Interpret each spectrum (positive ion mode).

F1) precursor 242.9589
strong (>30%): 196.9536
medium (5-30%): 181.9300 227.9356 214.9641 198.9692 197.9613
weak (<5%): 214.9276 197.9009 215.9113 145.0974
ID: Ion formula probably C9H7O2S3+. (p = 0.55). Elutes at 424 s.
Peak formulas, by exact mass: 196.9536 C8H5S3+ (CH2O2 lost); 198.9692 C8H7S3+ (CO2 lost); 214.9641 C8H7OS3+ (CO lost)

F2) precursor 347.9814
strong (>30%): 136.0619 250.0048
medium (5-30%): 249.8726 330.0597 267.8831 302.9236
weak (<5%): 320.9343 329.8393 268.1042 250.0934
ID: Mass differences fit C2H7N to 302.9236, H3PO4 to 250.0048. Elutes at 468 s.

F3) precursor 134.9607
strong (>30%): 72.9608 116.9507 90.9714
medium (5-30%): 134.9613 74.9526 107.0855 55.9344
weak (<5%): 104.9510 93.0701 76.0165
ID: Reads as inorganic or metal-containing ion. (p = 0.80). Elutes at 376 s.

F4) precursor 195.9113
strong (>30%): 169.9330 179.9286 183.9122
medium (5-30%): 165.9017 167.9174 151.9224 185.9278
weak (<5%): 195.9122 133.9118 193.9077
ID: Reads as inorganic or metal-containing ion. (p = 0.80). Elutes at 328 s.

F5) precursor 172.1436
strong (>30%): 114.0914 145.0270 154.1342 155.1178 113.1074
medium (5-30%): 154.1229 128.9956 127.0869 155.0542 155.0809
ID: Ion formula probably C8H18N3O+. (p = 0.55). Elutes at 648 s.
Peak formulas, by exact mass: 113.1074 C6H13N2+ (C2H5NO lost); 114.0914 C6H12NO+ (C2H6N2 lost); 127.0869 C6H11N2O+ (C2H7N lost); 154.1342 C8H16N3+ (H2O lost); 155.1178 C8H15N2O+ (NH3 lost)

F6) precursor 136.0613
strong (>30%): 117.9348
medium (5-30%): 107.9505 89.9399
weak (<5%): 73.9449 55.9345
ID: Ion formula probably C5H6N5+. Some main peaks are unassigned, so the spectrum may be mixed. Elutes at 316 s.

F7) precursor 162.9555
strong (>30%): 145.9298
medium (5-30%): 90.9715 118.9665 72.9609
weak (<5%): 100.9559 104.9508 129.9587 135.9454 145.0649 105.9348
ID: Reads as inorganic or metal-containing ion. (p = 0.80). Elutes at 378 s.

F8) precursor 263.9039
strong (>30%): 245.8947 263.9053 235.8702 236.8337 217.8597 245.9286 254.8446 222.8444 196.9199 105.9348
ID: Reads as inorganic or metal-containing ion. This scan alone may not settle the call. (p = 0.77). Elutes at 332 s.

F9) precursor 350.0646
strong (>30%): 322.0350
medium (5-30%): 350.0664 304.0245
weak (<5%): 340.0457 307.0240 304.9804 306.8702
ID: Mass differences fit C2H4 to 322.0350, C2H6O to 304.0245. Ranked ion formulas (unconfirmed): C11H16N3O8S+ 0.27; C19H12NO6+ 0.19. Elutes at 510 s.

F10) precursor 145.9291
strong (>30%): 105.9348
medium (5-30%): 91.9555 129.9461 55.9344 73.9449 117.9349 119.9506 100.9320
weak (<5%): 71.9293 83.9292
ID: Reads as inorganic or metal-containing ion. (p = 0.80). Elutes at 325 s.

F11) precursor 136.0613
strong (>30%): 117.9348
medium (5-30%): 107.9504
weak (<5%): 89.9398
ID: Ion formula probably C5H6N5+. Some main peaks are unassigned, so the spectrum may be mixed. Elutes at 367 s.

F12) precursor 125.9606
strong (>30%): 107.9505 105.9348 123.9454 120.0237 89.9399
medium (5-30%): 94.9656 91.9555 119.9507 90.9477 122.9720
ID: Reads as inorganic or metal-containing ion. (p = 0.80). Elutes at 296 s.

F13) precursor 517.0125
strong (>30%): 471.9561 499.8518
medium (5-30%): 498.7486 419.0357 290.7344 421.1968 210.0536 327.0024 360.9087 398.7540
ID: Mass differences fit C2H7N to 471.9561, H3PO4 to 419.0357. Elutes at 478 s.

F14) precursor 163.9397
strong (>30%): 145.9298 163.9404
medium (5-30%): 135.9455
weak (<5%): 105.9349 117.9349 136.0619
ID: Reads as inorganic or metal-containing ion. (p = 0.80). Elutes at 327 s.

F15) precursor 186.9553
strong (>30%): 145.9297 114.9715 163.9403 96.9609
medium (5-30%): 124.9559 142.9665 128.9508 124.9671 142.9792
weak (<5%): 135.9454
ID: Reads as inorganic or metal-containing ion. (p = 0.80). Elutes at 320 s.

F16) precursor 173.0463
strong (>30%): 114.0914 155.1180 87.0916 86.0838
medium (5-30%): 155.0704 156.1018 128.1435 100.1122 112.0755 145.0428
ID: Not annotated. Elutes at 593 s.

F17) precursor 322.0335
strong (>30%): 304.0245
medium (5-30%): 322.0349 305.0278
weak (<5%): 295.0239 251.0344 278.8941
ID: Mass differences fit H2O to 304.0245. Ranked ion formulas (unconfirmed): C9H12N3O8S+ 0.53. Top candidate: [M+H]+ of C9H11N3O8S. Under C9H12N3O8S+: peaks explained: 304.0245 C9H10N3O7S+, 295.0239 C8H11N2O8S+, 251.0344 C7H11N2O6S+. Elutes at 511 s.

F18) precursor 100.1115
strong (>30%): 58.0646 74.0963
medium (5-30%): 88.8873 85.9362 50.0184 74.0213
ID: Ion C6H14N+, likely [M+H]+ of C6H13N; structure open. (p = 0.80). Elutes at 652 s.
Peak formulas, by exact mass: 58.0646 C3H8N+ (C3H6 lost); 74.0963 C4H12N+ (C2H2 lost)

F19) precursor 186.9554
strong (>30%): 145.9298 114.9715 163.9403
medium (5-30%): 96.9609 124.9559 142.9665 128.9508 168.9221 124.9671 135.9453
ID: Reads as inorganic or metal-containing ion. (p = 0.80). Elutes at 362 s.

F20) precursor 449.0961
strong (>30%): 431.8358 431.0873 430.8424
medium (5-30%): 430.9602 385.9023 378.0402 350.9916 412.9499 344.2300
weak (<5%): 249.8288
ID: Reads as inorganic or metal-containing ion. (p = 0.80). Elutes at 516 s.

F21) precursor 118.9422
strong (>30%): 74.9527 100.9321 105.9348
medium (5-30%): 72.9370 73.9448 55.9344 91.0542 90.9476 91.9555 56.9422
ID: Reads as inorganic or metal-containing ion. (p = 0.80). Elutes at 329 s.

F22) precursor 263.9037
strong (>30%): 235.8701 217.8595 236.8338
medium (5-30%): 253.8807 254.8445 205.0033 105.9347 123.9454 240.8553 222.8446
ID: Reads as inorganic or metal-containing ion. (p = 0.80). Elutes at 300 s.

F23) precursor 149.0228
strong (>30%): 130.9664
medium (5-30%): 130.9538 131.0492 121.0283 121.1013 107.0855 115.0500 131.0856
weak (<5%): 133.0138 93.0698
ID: Mass differences fit CO to 121.0283. Elutes at 368 s.

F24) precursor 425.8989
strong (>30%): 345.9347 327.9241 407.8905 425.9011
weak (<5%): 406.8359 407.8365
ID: Reads as inorganic or metal-containing ion. (p = 0.80). Elutes at 455 s.

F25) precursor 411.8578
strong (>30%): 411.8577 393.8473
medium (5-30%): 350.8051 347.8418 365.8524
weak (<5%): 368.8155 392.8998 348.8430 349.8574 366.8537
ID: Mass differences fit H2O to 393.8473, CH2O2 + H2O to 347.8418. Elutes at 423 s.

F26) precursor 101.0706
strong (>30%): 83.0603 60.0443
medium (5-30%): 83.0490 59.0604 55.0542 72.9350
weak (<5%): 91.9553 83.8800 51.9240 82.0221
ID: Ion formula probably C4H9N2O+. (p = 0.87). Elutes at 358 s.
Peak formulas, by exact mass: 59.0604 C2H7N2+ (C2H2O lost); 60.0443 C2H6NO+ (C2H3N lost); 83.0603 C4H7N2+ (H2O lost)

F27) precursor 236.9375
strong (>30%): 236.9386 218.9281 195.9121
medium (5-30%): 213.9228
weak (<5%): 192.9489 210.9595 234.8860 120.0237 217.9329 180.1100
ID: Reads as inorganic or metal-containing ion. (p = 0.80). Elutes at 335 s.

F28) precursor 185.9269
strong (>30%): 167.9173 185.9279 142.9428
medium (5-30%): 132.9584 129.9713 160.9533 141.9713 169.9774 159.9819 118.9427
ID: Reads as inorganic or metal-containing ion. (p = 0.80). Elutes at 324 s.

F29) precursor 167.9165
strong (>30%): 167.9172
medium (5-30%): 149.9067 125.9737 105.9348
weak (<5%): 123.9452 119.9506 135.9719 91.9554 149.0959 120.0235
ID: Mass differences fit H2O to 149.9067. Elutes at 302 s.

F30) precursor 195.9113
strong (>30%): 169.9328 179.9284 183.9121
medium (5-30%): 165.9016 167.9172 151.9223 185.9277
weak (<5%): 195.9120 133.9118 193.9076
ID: Reads as inorganic or metal-containing ion. (p = 0.80). Elutes at 297 s.

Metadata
Source given for the study: environmental samples
Instrument: LTQ Orbitrap Velos Pro
Study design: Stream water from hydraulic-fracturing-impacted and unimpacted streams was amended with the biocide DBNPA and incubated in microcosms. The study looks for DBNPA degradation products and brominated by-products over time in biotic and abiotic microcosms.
Setting: West Elk stream
Material: stream water
Treatment: DBNPA biocide
Microcosm type: biotic
Health: hydraulic fracturing unimpacted
Time: day 21
Study: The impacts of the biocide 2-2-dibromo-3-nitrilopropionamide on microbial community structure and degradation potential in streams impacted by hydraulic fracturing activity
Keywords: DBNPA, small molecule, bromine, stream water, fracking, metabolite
